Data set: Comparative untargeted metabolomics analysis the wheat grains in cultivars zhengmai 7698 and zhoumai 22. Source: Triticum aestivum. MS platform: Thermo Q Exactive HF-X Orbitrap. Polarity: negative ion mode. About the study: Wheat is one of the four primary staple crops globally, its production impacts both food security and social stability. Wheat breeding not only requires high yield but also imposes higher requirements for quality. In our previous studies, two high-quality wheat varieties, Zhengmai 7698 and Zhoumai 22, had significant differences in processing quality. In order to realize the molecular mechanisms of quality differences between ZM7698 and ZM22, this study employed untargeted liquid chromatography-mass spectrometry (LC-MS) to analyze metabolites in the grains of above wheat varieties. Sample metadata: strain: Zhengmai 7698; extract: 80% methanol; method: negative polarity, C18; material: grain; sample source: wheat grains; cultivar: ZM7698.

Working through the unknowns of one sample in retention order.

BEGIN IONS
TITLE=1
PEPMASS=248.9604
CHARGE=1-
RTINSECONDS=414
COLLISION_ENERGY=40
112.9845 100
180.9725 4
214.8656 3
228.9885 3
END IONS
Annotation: Probably not a sample metabolite as such: salt cluster ion, C4O4F6Na-.

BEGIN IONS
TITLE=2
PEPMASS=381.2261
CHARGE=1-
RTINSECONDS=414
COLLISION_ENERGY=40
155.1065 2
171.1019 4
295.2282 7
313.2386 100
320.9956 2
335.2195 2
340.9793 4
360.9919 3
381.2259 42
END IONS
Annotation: The ion is C19H34NaO6-. Another ion of the same compound would help confirm this.

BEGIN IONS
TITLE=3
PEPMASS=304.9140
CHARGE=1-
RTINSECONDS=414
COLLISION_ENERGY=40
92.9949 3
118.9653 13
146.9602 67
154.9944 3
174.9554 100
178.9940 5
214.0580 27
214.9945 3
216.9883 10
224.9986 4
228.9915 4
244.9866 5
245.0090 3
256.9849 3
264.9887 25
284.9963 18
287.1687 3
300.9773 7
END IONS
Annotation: Reads as inorganic or metal-containing ion. This scan alone may not settle the call. The spectrum may be mixed.

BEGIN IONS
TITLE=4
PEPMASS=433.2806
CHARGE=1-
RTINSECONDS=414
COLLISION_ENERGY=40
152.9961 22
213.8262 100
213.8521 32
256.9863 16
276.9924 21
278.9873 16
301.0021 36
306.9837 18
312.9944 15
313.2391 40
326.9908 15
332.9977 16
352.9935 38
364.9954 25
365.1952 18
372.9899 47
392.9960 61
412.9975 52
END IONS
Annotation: The ion is C22H41O8-. Another ion of the same compound would help confirm this. Some main peaks are unassigned, so the spectrum may be mixed. The spectrum may be mixed.

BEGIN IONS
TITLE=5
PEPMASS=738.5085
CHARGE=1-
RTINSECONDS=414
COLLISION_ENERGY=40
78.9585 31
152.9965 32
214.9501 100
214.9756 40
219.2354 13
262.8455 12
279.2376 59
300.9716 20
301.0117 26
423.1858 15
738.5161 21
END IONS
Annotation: Tentative composition C41H73NO8P-. Some main peaks are unassigned, so the spectrum may be mixed.

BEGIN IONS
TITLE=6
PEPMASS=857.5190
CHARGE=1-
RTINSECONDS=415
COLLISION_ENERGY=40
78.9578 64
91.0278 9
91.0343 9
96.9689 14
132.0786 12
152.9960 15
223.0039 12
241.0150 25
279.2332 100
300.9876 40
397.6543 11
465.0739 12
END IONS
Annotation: Tentative composition C45H78O13P-. This scan alone may not settle the call.

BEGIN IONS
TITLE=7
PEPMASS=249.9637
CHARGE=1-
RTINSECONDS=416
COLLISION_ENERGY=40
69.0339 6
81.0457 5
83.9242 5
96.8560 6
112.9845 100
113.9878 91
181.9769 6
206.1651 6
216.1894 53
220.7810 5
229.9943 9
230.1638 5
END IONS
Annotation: No formula scored well. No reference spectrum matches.

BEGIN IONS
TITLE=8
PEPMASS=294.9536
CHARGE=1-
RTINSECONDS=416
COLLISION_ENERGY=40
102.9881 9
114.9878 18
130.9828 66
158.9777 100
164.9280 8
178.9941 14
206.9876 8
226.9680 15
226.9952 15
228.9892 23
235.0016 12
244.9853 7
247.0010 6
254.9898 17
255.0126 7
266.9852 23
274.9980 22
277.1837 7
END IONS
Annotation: Reads as inorganic or metal-containing ion. This scan alone may not settle the call. The spectrum may be mixed.

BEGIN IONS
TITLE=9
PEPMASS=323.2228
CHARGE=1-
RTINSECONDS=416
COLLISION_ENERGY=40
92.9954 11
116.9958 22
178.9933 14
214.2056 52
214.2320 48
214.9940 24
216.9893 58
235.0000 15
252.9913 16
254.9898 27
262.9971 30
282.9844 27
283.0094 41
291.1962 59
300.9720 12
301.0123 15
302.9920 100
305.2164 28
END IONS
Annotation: No formula scored well. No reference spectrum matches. The spectrum may be mixed.

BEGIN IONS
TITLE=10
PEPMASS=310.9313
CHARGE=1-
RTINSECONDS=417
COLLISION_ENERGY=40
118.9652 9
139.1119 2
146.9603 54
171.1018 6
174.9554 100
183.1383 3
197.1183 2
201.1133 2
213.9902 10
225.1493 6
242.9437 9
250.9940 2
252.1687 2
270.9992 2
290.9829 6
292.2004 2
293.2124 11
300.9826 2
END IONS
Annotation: Reads as inorganic or metal-containing ion. The spectrum may be mixed.

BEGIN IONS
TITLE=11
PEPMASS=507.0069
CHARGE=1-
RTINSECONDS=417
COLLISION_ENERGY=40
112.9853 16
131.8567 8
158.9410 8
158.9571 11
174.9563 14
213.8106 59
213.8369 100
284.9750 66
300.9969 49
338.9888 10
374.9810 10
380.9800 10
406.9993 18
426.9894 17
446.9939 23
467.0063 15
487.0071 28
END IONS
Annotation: Reads as inorganic or metal-containing ion. The spectrum may be mixed.

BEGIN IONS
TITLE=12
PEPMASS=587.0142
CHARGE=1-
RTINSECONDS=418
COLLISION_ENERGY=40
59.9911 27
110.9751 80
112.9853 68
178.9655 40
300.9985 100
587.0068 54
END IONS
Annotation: Reads as inorganic or metal-containing ion.

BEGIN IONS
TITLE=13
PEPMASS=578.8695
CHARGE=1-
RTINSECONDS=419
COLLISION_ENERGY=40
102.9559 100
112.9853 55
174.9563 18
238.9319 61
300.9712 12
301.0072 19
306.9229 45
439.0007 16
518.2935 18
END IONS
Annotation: Reads as inorganic or metal-containing ion. The spectrum may be mixed.

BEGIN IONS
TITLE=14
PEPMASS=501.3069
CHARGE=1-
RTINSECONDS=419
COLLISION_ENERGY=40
57.0334 100 C3H5O-
59.0129 19 C2H3O2-
81.0339 6 C5H5O-
99.0440 85 C5H7O2-
101.0232 34 C4H5O3-
125.0236 6 C6H5O3-
264.9930 7
276.9932 8
283.6867 7
293.8619 6
301.0023 22
309.0679 7
400.9958 14
420.9982 14
441.0036 24
461.0061 22
481.0110 25
501.3060 40 C26H45O9- (precursor)
END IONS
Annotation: C26H45O9-; most likely C26H46O9 as [M-H]-. No structure assigned. The spectrum may be mixed.

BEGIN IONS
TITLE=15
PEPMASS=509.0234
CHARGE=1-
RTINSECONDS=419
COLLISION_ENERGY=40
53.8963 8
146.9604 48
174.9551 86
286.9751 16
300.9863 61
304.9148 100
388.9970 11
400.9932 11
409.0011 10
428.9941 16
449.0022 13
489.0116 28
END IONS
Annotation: Reads as inorganic or metal-containing ion. The spectrum may be mixed.

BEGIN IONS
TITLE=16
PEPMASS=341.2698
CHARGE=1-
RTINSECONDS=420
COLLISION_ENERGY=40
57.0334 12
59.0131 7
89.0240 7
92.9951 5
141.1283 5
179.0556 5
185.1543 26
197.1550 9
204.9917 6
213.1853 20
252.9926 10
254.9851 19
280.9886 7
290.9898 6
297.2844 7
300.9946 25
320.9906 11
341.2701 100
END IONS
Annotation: No formula scored well. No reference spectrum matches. The spectrum may be mixed.

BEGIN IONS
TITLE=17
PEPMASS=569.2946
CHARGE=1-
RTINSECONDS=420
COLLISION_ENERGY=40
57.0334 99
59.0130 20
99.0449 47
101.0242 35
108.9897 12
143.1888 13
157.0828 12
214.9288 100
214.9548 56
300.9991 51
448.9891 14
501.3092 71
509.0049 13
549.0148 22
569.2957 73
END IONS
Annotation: No formula scored well. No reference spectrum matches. The spectrum may be mixed.

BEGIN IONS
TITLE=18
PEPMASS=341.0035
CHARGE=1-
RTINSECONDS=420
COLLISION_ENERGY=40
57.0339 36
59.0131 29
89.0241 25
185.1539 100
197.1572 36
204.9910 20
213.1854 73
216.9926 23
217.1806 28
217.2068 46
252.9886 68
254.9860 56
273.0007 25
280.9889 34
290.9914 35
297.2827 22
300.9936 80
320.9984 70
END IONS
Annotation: No formula scored well. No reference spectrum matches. The spectrum may be mixed.

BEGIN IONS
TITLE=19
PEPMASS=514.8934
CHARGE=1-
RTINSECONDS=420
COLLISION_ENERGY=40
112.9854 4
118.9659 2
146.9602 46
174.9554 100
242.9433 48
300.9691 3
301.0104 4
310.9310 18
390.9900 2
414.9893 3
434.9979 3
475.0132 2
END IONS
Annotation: Reads as inorganic or metal-containing ion. This scan alone may not settle the call.

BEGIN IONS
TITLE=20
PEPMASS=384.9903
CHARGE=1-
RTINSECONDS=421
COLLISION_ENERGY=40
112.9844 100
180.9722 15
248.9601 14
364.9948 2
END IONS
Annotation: Reads as inorganic or metal-containing ion. The spectrum may be mixed.

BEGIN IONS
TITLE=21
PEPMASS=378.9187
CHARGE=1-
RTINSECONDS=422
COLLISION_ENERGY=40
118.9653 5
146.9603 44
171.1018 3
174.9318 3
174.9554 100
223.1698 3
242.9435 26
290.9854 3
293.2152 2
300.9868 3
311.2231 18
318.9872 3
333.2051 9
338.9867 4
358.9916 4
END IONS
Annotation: Reads as inorganic or metal-containing ion. The spectrum may be mixed.

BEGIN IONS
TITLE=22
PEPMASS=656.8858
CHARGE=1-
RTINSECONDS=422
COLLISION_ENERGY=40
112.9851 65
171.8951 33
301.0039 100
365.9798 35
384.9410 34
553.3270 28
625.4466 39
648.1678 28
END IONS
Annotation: Reads as inorganic or metal-containing ion. This scan alone may not settle the call.

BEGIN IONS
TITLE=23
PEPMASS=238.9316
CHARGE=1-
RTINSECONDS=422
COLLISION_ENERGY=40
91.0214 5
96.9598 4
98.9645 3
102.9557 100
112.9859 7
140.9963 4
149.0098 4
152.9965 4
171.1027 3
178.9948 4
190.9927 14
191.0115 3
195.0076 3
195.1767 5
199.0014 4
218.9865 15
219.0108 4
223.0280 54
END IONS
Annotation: Probably not a sample metabolite as such: salt cluster ion, C3H3O6ClNa3-.

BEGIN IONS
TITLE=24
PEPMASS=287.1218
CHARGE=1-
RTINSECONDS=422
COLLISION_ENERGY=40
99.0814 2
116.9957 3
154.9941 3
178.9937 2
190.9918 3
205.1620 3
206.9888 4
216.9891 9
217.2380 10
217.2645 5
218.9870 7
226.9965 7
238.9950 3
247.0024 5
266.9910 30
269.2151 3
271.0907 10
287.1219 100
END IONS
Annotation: No formula scored well. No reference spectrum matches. The spectrum may be mixed.

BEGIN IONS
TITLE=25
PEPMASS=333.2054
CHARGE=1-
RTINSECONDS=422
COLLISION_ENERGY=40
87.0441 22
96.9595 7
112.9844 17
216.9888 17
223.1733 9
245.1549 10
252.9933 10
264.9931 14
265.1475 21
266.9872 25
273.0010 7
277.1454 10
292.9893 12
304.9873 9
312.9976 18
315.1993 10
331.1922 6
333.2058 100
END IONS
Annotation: No formula scored well. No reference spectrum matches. The spectrum may be mixed.
